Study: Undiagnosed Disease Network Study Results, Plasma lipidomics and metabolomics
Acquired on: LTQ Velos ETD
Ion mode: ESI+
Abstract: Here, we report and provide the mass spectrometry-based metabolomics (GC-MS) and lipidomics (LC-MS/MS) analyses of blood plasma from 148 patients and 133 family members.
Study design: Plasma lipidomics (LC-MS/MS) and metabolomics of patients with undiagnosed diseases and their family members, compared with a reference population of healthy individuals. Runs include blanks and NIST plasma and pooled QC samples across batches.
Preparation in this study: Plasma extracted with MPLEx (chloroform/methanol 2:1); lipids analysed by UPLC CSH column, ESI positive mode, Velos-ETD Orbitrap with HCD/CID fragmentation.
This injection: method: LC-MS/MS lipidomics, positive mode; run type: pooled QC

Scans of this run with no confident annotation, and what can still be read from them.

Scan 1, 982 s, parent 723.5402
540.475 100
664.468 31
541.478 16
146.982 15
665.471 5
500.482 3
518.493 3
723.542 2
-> A weak lead: SM 34:2;O2, C39H77N2O6P, [M+Na]+. Estimated probability 0.53.
Fragment ions: 723.542 = C39H77N2NaO6P+ precursor | 664.468 = C36H68NNaO6P+ (loss of C3H9N) | 146.982 = C2H5NaO4P+

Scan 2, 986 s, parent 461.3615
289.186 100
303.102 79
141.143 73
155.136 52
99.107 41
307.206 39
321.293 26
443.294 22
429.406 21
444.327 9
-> Tentative composition C29H49O4+. A better scan would help confirm this. Some main peaks are unassigned, so the spectrum may be mixed.

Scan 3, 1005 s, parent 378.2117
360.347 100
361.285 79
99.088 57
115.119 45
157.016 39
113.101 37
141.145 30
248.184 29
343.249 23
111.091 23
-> Small ions: 111.091 C6H11N2+. No confident formula. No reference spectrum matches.

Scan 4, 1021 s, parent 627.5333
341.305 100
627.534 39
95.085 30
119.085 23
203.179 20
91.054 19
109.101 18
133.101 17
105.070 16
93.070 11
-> Tentative composition C41H71O4+.
Fragment ions: 627.534 = C41H71O4+ precursor | 341.305 = C21H41O3+ | 203.179 = C15H23+ | 133.101 = C10H13+ | 119.085 = C9H11+ | 109.101 = C8H13+ | 105.070 = C8H9+ | 95.085 = C7H11+ | 93.070 = C7H9+ | 91.054 = C7H7+

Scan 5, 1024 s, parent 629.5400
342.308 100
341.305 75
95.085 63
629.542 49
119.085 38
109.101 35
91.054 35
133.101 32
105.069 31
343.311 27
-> Tentative composition C41H71O4+. Likely class: Glycerolipids. What was isolated is the M+2 isotope of that ion. Estimated probability 0.83.

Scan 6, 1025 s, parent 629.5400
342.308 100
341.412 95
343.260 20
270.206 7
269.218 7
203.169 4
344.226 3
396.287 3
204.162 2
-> Tentative composition C41H71O4+. What was isolated is the M+2 isotope of that ion.

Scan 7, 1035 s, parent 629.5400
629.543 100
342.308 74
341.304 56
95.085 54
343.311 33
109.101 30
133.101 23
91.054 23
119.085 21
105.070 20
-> Tentative composition C41H71O4+. What was isolated is the M+2 isotope of that ion. Estimated probability 0.66.

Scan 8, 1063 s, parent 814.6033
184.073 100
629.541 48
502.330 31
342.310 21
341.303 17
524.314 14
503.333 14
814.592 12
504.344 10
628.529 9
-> No confident formula. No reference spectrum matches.

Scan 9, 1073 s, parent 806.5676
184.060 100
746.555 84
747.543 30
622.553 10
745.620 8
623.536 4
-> A weak lead: PC 38:6, C46H80NO8P, [M+H]+.

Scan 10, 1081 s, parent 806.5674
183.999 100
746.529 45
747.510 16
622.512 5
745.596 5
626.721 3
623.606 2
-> Tentative composition C46H81NO8P+. A better scan would help confirm this.

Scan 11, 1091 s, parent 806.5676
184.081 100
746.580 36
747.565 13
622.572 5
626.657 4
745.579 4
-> Tentative composition C46H81NO8P+.

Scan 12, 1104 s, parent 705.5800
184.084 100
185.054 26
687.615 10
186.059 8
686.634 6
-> Tentative composition C40H82O7P+. A better scan would help confirm this.

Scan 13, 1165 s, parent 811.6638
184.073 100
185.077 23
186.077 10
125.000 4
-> A weak lead: SM 42:3;O2, C47H91N2O6P, [M+H]+. Estimated probability 0.58.
Fragment ions: 184.073 = C5H15NO4P+

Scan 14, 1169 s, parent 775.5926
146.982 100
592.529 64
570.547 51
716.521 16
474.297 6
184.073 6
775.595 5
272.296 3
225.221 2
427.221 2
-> Tentative composition C42H84N2O8P+. A better scan would help confirm this. Estimated probability 0.78.
Fragment ions: 775.595 = C42H84N2O8P+ precursor | 716.521 = C39H75NO8P+ (loss of C3H9N) | 592.529 = C37H70NO4+ (loss of C5H14NO4P) | 570.547 = C35H72NO4+ | 474.297 = C24H45NO6P+ | 184.073 = C5H15NO4P+

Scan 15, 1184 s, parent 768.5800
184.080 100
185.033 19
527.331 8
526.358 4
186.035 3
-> Tentative composition C44H81NO7P+. What was isolated is the M+2 isotope of that ion.

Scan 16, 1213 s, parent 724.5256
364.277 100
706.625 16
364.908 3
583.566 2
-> A weak lead: PE 36:3, C41H76NO8P, [M+H-H2O]+. A better scan would help confirm this. Estimated probability 0.64.

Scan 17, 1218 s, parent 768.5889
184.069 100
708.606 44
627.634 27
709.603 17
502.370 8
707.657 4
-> Tentative composition C44H83NO7P+. A better scan would help confirm this.

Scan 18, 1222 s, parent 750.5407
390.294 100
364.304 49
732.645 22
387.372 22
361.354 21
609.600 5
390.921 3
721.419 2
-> The ion is C43H77NO7P+. A better scan would help confirm this.

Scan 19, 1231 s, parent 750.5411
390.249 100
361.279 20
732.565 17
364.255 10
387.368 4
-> Tentative composition C43H77NO7P+. A better scan would help confirm this.

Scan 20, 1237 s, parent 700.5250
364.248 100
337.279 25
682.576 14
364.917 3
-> Probably PE 34:1, C39H76NO8P, as [M+H-H2O]+. A better scan would help confirm this. Estimated probability 0.73.
Fragment ions: 364.248 = C21H34NO4+

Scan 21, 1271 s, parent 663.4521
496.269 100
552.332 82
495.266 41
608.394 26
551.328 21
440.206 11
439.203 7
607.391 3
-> Likely Tris(2,4-di-tert-butylphenyl)phosphate, CC(C)(C)c1ccc(OP(=O)(Oc2ccc(C(C)(C)C)cc2C(C)(C)C)Oc2ccc(C(C)(C)C)cc2C(C)(C)C)c(C(C)(C)C)c1 (C42H63O4P, [M+H]+).

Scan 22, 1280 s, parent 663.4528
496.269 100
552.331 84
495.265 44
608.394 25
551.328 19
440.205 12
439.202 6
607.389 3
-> Likely Tris(2,4-di-tert-butylphenyl)phosphate, CC(C)(C)c1ccc(OP(=O)(Oc2ccc(C(C)(C)C)cc2C(C)(C)C)Oc2ccc(C(C)(C)C)cc2C(C)(C)C)c(C(C)(C)C)c1 (C42H63O4P, [M+H]+).

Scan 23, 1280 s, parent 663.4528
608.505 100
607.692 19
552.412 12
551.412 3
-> The ion is C42H64O4P+. A better scan would help confirm this. Some main peaks are unassigned, so the spectrum may be mixed.

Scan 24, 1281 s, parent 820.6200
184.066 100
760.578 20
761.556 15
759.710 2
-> Tentative composition C48H87NO7P+.

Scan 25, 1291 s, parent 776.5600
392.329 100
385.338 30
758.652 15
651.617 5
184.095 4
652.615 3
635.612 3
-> A weak lead: PE 40:5, C45H80NO8P, [M+H-H2O]+. A better scan would help confirm this. Estimated probability 0.67.

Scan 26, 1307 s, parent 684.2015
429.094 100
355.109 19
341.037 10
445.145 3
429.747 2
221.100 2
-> Reads as siloxane background ion. A better scan would help confirm this. Estimated probability 0.93.

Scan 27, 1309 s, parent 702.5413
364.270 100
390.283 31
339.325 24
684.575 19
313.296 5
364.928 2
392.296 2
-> The ion is C39H77NO7P+. A better scan would help confirm this.

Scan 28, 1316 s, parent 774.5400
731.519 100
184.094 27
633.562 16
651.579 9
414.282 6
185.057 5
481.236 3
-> Tentative composition C45H77NO7P+. A better scan would help confirm this.

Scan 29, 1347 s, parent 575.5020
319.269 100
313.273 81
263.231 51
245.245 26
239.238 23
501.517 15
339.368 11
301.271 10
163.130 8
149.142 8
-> Tentative composition C37H67O4+.

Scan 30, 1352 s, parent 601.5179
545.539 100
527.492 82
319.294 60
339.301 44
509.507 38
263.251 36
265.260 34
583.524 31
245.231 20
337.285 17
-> Tentative composition C39H69O4+.
